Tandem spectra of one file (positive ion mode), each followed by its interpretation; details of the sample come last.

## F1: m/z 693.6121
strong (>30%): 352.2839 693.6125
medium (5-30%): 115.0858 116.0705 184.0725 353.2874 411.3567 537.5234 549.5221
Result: Low-mass fragments fit 116.0705 C5H10NO2+, 115.0858 C5H11N2O+. tR 18.1 min.

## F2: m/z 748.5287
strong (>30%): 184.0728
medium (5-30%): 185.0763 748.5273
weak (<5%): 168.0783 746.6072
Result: Best ion formula, uncertain: C43H75NO7P+. Estimated probability 0.71. tR 18.2 min.

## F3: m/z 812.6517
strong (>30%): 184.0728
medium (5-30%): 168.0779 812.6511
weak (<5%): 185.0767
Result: Best ion formula, uncertain: C47H91NO7P+. tR 18.5 min.
Peak assignments: 812.6511 precursor; 168.0779 C5H15NO3P+

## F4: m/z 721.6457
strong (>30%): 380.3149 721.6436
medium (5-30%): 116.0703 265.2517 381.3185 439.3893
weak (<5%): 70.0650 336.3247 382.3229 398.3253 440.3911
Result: Low-mass fragments fit 116.0703 C5H10NO2+. Candidate ion formulas, none certain: C44H85N2O5+ (score 0.23, explains 81%). tR 19.4 min.

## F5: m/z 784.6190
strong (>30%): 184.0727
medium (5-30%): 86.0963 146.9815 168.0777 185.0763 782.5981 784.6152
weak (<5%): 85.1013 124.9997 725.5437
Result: Ion C45H87NO7P+, likely [M+H]+ of C45H86NO7P; structure open. Class: Glycerophospholipids. Estimated probability 0.89. tR 21.7 min.
Peak assignments: 784.6152 precursor; 168.0777 C5H15NO3P+; 86.0963 C5H12N+

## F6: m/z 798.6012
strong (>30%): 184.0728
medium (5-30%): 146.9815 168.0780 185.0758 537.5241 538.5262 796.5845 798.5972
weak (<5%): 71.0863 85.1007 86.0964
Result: Best ion formula, uncertain: C45H85NO8P+. tR 21.7 min.
Peak assignments: 798.5972 precursor; 537.5241 C35H69O3+; 168.0780 C5H15NO3P+; 86.0964 C5H12N+

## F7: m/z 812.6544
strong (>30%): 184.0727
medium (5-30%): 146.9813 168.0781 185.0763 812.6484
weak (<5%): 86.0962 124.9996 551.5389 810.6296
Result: Best ion formula, uncertain: C47H91NO7P+. tR 21.8 min.
Peak assignments: 812.6484 precursor; 168.0781 C5H15NO3P+

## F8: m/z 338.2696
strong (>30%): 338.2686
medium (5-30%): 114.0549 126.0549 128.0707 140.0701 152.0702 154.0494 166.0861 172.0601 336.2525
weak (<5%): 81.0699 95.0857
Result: Tentatively CCCCCCCCCCCCCC(=O)c1c(O)c(C)n(C)c1O or a related isomer (C20H35NO3, [M+H]+). Class: Organooxygen compounds. Estimated probability 0.57. tR 22.4 min.
Peak assignments: 338.2686 precursor; 166.0861 C9H12NO2+; 154.0494 C7H8NO3+; 152.0702 C8H10NO2+; 140.0701 C7H10NO2+; 128.0707 C6H10NO2+; 126.0549 C6H8NO2+; 114.0549 C5H8NO2+; 95.0857 C7H11+; 81.0699 C6H9+
Candidates for C20H35NO3 [M+H]+, with the chance of each: CCCCCCCCCCCCCC(=O)c1c(O)c(C)n(C)c1O, p=25%; 3-(1-hydroxypentadecylidene)-1-methylpyrrolidine-2,4-dione, CCCCCCCCCCCCCCC(O)=C1C(=O)CN(C)C1=O, p=10%; CCC(C)CCCCCCCCCCC(O)=C1C(=O)CN(C)C1=O, p=6%; CC(C)CCCCCCCCCCCC(O)=C1C(=O)CN(C)C1=O, p=6%; other, p=53%

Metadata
Organism or sample type: Dictyonella (sponge)
Setting: Solomon Islands
Method: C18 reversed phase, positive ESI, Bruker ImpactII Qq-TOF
Material: frozen sponge tissue
Extract: dichloromethane-methanol (1:1)
Project: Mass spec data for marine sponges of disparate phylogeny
